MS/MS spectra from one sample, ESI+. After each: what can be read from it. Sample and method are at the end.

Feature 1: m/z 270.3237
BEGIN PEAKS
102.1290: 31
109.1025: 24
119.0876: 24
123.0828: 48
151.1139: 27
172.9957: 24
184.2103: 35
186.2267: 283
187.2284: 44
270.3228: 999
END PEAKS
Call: Not annotated. RT 368 s.

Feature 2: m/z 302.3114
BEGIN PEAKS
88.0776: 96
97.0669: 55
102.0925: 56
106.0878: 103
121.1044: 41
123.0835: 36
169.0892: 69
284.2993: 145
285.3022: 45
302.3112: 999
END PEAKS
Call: Losses from the precursor: H2O to 284.2993. By mass alone: 102.0925 C5H12NO+. RT 355 s.

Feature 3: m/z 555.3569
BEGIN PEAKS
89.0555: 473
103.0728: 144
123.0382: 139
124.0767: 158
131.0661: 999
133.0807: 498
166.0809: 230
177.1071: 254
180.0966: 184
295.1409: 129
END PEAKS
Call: By mass alone: 124.0767 C7H10NO+. RT 324 s.

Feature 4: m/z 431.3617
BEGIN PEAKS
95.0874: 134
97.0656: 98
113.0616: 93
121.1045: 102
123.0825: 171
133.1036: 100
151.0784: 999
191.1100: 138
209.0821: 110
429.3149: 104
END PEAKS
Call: No confident match or formula. RT 438 s.

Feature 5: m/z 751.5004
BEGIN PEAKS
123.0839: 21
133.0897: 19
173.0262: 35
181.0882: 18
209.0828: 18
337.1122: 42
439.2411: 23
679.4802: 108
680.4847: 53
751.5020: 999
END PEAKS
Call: No confident match or formula. RT 364 s.

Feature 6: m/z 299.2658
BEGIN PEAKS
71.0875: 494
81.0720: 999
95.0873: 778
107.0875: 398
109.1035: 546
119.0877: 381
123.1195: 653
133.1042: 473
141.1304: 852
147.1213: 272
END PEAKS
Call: Unknown. RT 429 s.

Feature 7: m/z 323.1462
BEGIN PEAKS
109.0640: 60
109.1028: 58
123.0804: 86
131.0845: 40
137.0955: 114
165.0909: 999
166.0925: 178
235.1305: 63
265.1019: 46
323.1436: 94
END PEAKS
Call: Ion formula probably C15H24NaO6+. This spectrum alone may not be enough to confirm it. RT 344 s.
Annotated peaks: m/z 323.1436 C15H24NaO6+ precursor | m/z 265.1019 C12H18NaO5+ loss of C3H6O | m/z 165.0909 C10H13O2+ | m/z 137.0955 C9H13O+ | m/z 109.0640 C7H9O+

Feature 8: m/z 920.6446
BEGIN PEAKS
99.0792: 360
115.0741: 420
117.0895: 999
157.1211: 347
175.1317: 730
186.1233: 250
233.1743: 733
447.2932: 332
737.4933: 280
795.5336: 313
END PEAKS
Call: Unknown. RT 626 s.

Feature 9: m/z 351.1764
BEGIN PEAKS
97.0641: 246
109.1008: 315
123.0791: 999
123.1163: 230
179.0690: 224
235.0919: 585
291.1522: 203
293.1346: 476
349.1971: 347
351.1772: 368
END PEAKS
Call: Ion formula probably C17H28NaO6+. RT 631 s.
Annotated peaks: m/z 351.1772 C17H28NaO6+ precursor | m/z 235.0919 C11H16NaO4+ | m/z 123.1163 C9H15+ | m/z 109.1008 C8H13+ | m/z 97.0641 C6H9O+

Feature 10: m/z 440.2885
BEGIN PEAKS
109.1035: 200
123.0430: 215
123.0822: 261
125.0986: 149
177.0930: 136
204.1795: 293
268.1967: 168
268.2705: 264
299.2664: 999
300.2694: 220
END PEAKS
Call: Losses from the precursor: C2H8NO4P to 299.2664. RT 363 s.

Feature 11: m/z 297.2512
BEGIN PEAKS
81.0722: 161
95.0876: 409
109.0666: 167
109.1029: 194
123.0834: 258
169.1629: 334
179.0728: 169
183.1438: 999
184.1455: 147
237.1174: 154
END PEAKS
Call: No annotation. RT 412 s.

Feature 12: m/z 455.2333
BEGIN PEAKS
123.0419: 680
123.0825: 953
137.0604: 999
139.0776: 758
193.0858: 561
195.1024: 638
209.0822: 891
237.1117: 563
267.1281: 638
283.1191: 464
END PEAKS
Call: No confident match or formula. RT 454 s.

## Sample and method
Source: Homo sapiens
Instrument: maXis
Material: feces (swab extract)
Extract: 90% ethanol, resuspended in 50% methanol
Method: C18 RP-UHPLC, positive ESI, Bruker maXis Impact HD
Study: feeding study
